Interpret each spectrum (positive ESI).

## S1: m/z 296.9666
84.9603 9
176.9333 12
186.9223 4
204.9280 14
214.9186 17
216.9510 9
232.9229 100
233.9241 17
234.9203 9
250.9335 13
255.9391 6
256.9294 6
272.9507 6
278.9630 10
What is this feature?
Reads as inorganic or metal-containing ion. Confidence 0.80. Observed at 0.9 min.

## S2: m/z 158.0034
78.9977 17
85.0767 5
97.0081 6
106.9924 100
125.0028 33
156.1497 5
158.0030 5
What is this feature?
Reads as inorganic or metal-containing ion. This scan alone may not settle the call. Confidence 0.78. Observed at 0.9 min.

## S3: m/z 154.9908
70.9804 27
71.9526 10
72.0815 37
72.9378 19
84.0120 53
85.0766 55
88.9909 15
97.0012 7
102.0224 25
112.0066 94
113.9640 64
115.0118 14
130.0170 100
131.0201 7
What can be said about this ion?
Probably not a sample metabolite as such: iron adduct ion, FeC4H7N2O+. This scan alone may not settle the call. Confidence 0.89. Observed at 0.9 min.

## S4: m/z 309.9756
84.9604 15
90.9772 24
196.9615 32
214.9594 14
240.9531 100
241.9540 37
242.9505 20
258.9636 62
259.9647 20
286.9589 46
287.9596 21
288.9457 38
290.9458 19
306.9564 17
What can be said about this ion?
Reads as inorganic or metal-containing ion. Confidence 0.80. Observed at 0.9 min.

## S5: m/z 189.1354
60.0564 52
70.0659 51 C4H8N+
72.0815 38 C4H10N+
100.0762 30 C5H10NO+ (C2H7N3O lost)
112.0873 4 C5H10N3+ (C2H7NO2 lost)
114.0918 5 C6H12NO+ (CH5N3O lost)
117.1025 6 C5H13N2O+ (C2H4N2O lost)
130.0865 75 C6H12NO2+ (CH5N3 lost)
164.9827 11
171.1493 28
172.1082 24 C7H14N3O2+ (NH3 lost)
187.1190 4
187.1640 7
189.1348 100 C7H17N4O2+ (precursor)
What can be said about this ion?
Tentatively Arginine methyl ester, COC(=O)C(N)CCCN=C(N)N or a related isomer (C7H16N4O2, [M+H]+). The call may need more than this one scan. Confidence 0.54. Observed at 0.9 min.

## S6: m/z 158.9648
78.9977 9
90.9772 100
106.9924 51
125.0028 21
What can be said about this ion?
Reads as inorganic or metal-containing ion. Confidence 0.80. Observed at 0.9 min.

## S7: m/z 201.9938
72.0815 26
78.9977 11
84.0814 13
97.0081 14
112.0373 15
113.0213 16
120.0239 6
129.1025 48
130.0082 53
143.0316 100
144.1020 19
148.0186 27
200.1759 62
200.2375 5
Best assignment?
No confident formula. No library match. Observed at 0.9 min.

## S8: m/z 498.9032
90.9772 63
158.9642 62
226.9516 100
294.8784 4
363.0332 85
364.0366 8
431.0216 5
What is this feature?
Probably not a sample metabolite as such: salt cluster ion, C7H3O10F6Na6+. This scan alone may not settle the call. Confidence 0.94. Observed at 0.9 min.

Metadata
Listed for the study as a whole: Synechococcus, environmental samples
MS platform: Q Exactive HF-X
Preparation in this study: Solid-phase extracted (PPL) marine DOM samples; LC-MS/MS on Q Exactive HF-X, positive ionisation, MS2 acquisition.
Method: positive mode, MS2, Q Exactive HF-X
Data set: DOM Interlab-LCMS 2021 - lab 18
MassIVE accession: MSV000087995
